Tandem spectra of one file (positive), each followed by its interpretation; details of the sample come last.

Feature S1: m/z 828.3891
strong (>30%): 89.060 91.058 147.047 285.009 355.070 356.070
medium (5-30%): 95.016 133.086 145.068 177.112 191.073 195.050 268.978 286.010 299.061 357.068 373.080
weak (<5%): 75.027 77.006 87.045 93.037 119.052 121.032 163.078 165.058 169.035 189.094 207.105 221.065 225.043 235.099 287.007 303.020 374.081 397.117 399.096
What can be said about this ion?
Low-mass fragments fit 133.086 C6H13O3+, 89.060 C4H9O2+. No formula scored well. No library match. Retention time: 347 s.

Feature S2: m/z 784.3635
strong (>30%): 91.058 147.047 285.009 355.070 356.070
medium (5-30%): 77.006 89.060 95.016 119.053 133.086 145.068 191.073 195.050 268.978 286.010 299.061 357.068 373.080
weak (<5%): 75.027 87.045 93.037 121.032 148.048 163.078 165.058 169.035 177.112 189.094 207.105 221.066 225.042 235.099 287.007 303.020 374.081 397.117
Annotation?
Low-mass fragments fit 133.086 C6H13O3+, 89.060 C4H9O2+. No formula scored well. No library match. Retention time: 347 s.

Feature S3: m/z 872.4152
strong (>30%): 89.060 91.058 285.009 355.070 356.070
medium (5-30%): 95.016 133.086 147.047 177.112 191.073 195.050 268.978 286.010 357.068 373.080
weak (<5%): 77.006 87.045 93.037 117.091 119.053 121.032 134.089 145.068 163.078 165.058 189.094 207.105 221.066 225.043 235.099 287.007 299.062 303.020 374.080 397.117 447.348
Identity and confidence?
Low-mass fragments fit 133.086 C6H13O3+, 89.060 C4H9O2+. No formula scored well. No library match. Retention time: 347 s.

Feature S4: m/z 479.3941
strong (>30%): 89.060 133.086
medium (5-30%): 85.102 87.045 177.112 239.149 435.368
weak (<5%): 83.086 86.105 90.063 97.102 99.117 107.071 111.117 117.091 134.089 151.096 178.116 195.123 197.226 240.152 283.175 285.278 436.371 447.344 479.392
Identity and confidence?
[M+H]+ of C26H54O7; a weak lead is 3,6,9,12,15,18-Hexaoxadotriacontan-1-ol, CCCCCCCCCCCCCCOCCOCCOCCOCCOCCOCCO or something close to it. Retention time: 347 s.
Structure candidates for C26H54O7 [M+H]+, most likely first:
- 3,6,9,12,15,18-Hexaoxadotriacontan-1-ol, CCCCCCCCCCCCCCOCCOCCOCCOCCOCCOCCO (57%)
- none of these (43%)
Fragment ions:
- m/z 85.102 C6H13+
- m/z 87.045 C4H7O2+
- m/z 97.102 C7H13+
- m/z 239.149 C10H23O6+
- m/z 283.175 C12H27O7+
- m/z 435.368 C24H51O6+ loss of C2H4O
- m/z 479.392 precursor

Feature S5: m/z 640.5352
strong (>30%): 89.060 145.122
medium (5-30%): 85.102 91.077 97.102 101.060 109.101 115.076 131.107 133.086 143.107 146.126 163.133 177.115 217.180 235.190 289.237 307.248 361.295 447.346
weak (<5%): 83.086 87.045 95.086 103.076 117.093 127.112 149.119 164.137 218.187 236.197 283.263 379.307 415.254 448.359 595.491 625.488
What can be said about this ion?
Tentative composition C34H74NO9+. Retention time: 348 s.
Fragment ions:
- m/z 85.102 C6H13+
- m/z 87.045 C4H7O2+
- m/z 97.102 C7H13+
- m/z 101.060 C5H9O2+
- m/z 103.076 C5H11O2+
- m/z 109.101 C8H13+
- m/z 115.076 C6H11O2+
- m/z 127.112 C8H15O+
- m/z 131.107 C7H15O2+
- m/z 143.107 C8H15O2+
- m/z 145.122 C8H17O2+
- m/z 163.133 C8H19O3+
- m/z 217.180 C12H25O3+
- m/z 235.190 C12H27O4+
- m/z 283.263 C18H35O2+
- m/z 289.237 C16H33O4+
- m/z 307.248 C16H35O5+

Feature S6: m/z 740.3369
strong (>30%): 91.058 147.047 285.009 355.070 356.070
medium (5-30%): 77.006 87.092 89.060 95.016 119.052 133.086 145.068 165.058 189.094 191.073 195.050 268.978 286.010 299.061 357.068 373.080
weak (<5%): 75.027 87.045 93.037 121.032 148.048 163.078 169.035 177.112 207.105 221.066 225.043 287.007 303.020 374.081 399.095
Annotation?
Low-mass fragments fit 133.086 C6H13O3+, 89.060 C4H9O2+, 87.092 C4H11N2+. No formula scored well. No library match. Retention time: 348 s.

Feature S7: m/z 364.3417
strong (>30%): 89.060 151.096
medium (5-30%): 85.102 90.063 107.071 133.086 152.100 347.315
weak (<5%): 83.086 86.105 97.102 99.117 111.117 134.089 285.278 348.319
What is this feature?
[M+NH4]+ of C20H42O4; a weak lead is 2-[2-(2-tetradecoxyethoxy)ethoxy]ethanol, CCCCCCCCCCCCCCOCCOCCOCCO or something close to it. Likely class: Organooxygen compounds. Retention time: 348 s.
Structure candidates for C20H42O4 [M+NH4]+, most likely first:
- 2-[2-(2-tetradecoxyethoxy)ethoxy]ethanol, CCCCCCCCCCCCCCOCCOCCOCCO (61%)
- none of these (39%)
Fragment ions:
- m/z 85.102 C6H13+
- m/z 107.071 C4H11O3+
- m/z 151.096 C6H15O4+
- m/z 347.315 C20H43O4+ loss of NH3

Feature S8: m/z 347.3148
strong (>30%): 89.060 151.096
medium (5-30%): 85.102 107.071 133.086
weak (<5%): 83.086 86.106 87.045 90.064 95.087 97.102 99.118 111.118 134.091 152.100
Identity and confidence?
[M+H]+ of C20H42O4; probably 2-[2-(2-tetradecoxyethoxy)ethoxy]ethanol, CCCCCCCCCCCCCCOCCOCCOCCO or a near isomer. Likely class: Organooxygen compounds. Retention time: 349 s.
Structure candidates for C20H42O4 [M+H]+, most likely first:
- 2-[2-(2-tetradecoxyethoxy)ethoxy]ethanol, CCCCCCCCCCCCCCOCCOCCOCCO (72%)
- none of these (28%)
Fragment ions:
- m/z 85.102 C6H13+
- m/z 107.071 C4H11O3+
- m/z 151.096 C6H15O4+

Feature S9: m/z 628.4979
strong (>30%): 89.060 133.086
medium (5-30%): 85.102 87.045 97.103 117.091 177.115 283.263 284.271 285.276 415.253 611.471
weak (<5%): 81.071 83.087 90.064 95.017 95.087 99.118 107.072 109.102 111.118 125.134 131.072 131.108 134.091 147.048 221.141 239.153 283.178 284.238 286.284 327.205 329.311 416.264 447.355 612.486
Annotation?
[M+NH4]+ of C32H66O10; a weak lead is CCCCCCCCCCCCCCOCCOCCOCCOCCOCCOCCOCCOCCOCCO or something close to it. Likely class: Organooxygen compounds. Retention time: 350 s.
Structure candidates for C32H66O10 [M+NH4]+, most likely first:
- CCCCCCCCCCCCCCOCCOCCOCCOCCOCCOCCOCCOCCOCCO (68%)
- none of these (32%)
Fragment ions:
- m/z 85.102 C6H13+
- m/z 87.045 C4H7O2+
- m/z 89.060 C4H9O2+
- m/z 117.091 C6H13O2+
- m/z 133.086 C6H13O3+
- m/z 177.115 C11H15NO+•
- m/z 283.263 C18H35O2+
- m/z 415.253 C18H39O10+

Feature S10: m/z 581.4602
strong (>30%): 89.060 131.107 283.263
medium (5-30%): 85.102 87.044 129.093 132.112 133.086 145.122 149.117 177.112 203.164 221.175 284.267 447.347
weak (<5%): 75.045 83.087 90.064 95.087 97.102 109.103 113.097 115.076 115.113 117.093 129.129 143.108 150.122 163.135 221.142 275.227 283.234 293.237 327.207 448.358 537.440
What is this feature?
C31H65O9+; most likely C31H64O9 as [M+H]+. No structure assigned. This scan alone may not settle the call. Retention time: 350 s.
Structure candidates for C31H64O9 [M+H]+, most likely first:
- CCCCCCCCCCCCCCCOCCOCCOCCOCCOCCOCCOCCOCCO (28%)
- none of these (72%)
Fragment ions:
- m/z 75.045 C3H7O2+
- m/z 85.102 C6H13+
- m/z 87.044 C4H7O2+
- m/z 131.107 C7H15O2+
- m/z 145.122 C8H17O2+
- m/z 149.117 C7H17O3+
- m/z 203.164 C11H23O3+
- m/z 221.175 C11H25O4+
- m/z 283.263 C18H35O2+

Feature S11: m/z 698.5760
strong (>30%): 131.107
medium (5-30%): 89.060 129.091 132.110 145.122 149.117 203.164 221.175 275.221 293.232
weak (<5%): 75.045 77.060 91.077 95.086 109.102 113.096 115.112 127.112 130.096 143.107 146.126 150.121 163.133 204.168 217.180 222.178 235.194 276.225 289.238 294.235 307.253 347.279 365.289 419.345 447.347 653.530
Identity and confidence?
Low-mass fragments fit 149.117 C7H17O3+, 145.122 C8H17O2+, 131.107 C7H15O2+, 129.091 C7H13O2+, 89.060 C4H9O2+. Ranked ion formulas (unconfirmed): C41H80NO5S+ 0.09. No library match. Retention time: 351 s.

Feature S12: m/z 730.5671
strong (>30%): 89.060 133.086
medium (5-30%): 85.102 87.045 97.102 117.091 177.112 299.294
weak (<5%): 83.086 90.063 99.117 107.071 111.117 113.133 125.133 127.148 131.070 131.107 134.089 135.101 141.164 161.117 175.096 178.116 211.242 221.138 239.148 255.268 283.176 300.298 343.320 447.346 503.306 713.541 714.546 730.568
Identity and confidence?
[M+NH4]+ of C37H76O12; a weak lead is CCCCCCCCCCCCCCCOCCOCCOCCOCCOCCOCCOCCOCCOCCOCCOCCO or something close to it. Likely class: Organooxygen compounds. Retention time: 351 s.
Structure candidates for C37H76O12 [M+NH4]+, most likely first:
- CCCCCCCCCCCCCCCOCCOCCOCCOCCOCCOCCOCCOCCOCCOCCOCCO (41%)
- none of these (59%)
Fragment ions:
- m/z 83.086 C6H11+
- m/z 85.102 C6H13+
- m/z 87.045 C4H7O2+
- m/z 89.060 C4H9O2+
- m/z 97.102 C7H13+
- m/z 117.091 C6H13O2+
- m/z 133.086 C6H13O3+
- m/z 177.112 C8H17O4+
- m/z 299.294 C19H39O2+
- m/z 730.568 precursor

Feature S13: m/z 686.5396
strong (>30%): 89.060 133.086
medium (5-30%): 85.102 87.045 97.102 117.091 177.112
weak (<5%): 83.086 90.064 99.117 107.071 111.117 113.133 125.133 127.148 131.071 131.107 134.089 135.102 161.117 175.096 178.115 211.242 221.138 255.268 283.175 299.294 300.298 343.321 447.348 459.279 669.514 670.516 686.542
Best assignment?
[M+NH4]+ of C35H72O11; a weak lead is CCCCCCCCCCCCCCCOCCOCCOCCOCCOCCOCCOCCOCCOCCOCCO or something close to it. Retention time: 351 s.
Structure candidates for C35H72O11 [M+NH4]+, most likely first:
- CCCCCCCCCCCCCCCOCCOCCOCCOCCOCCOCCOCCOCCOCCOCCO (40%)
- none of these (60%)
Fragment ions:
- m/z 85.102 C6H13+
- m/z 87.045 C4H7O2+
- m/z 89.060 C4H9O2+
- m/z 97.102 C7H13+
- m/z 117.091 C6H13O2+
- m/z 133.086 C6H13O3+
- m/z 177.112 C8H17O4+
- m/z 299.294 C19H39O2+
- m/z 669.514 C35H73O11+ loss of NH3
- m/z 686.542 precursor

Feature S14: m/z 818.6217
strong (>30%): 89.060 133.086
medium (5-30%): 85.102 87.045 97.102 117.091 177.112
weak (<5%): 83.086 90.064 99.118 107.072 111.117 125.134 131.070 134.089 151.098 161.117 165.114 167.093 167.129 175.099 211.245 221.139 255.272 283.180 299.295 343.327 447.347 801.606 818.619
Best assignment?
C41H88NO14+; most likely C41H84O14 as [M+NH4]+. No structure assigned. Retention time: 351 s.
Structure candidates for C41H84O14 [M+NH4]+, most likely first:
- CCCCCCCCCCCCCCCOCCOCCOCCOCCOCCOCCOCCOCCOCCOCCOCCOCCOCCO (50%)
- none of these (50%)
Fragment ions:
- m/z 83.086 C6H11+
- m/z 85.102 C6H13+
- m/z 87.045 C4H7O2+
- m/z 89.060 C4H9O2+
- m/z 97.102 C7H13+
- m/z 117.091 C6H13O2+
- m/z 133.086 C6H13O3+
- m/z 177.112 C8H17O4+
- m/z 299.295 C19H39O2+
- m/z 818.619 precursor

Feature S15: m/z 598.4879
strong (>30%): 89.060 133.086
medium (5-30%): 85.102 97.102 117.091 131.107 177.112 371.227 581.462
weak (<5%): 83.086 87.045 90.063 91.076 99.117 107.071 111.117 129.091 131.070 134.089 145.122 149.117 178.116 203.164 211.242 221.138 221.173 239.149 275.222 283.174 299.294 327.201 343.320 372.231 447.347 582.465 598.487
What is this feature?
[M+NH4]+ of C31H64O9; a weak lead is CCCCCCCCCCCCCCCOCCOCCOCCOCCOCCOCCOCCOCCO or something close to it. Likely class: Organooxygen compounds. Retention time: 352 s.
Structure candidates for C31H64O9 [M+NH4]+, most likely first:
- CCCCCCCCCCCCCCCOCCOCCOCCOCCOCCOCCOCCOCCO (67%)
- none of these (33%)
Fragment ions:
- m/z 85.102 C6H13+
- m/z 87.045 C4H7O2+
- m/z 97.102 C7H13+
- m/z 117.091 C6H13O2+
- m/z 131.107 C7H15O2+
- m/z 149.117 C7H17O3+
- m/z 299.294 C19H39O2+
- m/z 371.227 C16H35O9+
- m/z 581.462 C31H65O9+ loss of NH3
- m/z 598.487 precursor

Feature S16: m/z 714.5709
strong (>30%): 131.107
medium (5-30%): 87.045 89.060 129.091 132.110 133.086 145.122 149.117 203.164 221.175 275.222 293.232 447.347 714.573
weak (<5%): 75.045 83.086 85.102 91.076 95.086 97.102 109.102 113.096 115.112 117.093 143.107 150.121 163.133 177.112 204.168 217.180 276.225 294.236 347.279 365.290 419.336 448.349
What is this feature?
C37H80NO11+; most likely C37H76O11 as [M+NH4]+. No structure assigned. This scan alone may not settle the call. Retention time: 352 s.
Structure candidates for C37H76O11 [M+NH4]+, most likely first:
- CCCCCCCCCCCCCCCCCOCCOCCOCCOCCOCCOCCOCCOCCOCCOCCO (31%)
- CCCCCCCCCCCCCCCOCCOCCOCCOCCOCCOCCOCCOCCOCCOCCOCC (6%)
- none of these (63%)
Fragment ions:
- m/z 85.102 C6H13+
- m/z 87.045 C4H7O2+
- m/z 129.091 C7H13O2+
- m/z 131.107 C7H15O2+
- m/z 143.107 C8H15O2+
- m/z 145.122 C8H17O2+
- m/z 149.117 C7H17O3+
- m/z 203.164 C11H23O3+
- m/z 217.180 C12H25O3+
- m/z 221.175 C11H25O4+
- m/z 275.222 C15H31O4+
- m/z 293.232 C15H33O5+
- m/z 347.279 C19H39O5+
- m/z 365.290 C19H41O6+
- m/z 714.573 precursor

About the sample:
Organism: Homo sapiens
MS platform: Q Exactive
Study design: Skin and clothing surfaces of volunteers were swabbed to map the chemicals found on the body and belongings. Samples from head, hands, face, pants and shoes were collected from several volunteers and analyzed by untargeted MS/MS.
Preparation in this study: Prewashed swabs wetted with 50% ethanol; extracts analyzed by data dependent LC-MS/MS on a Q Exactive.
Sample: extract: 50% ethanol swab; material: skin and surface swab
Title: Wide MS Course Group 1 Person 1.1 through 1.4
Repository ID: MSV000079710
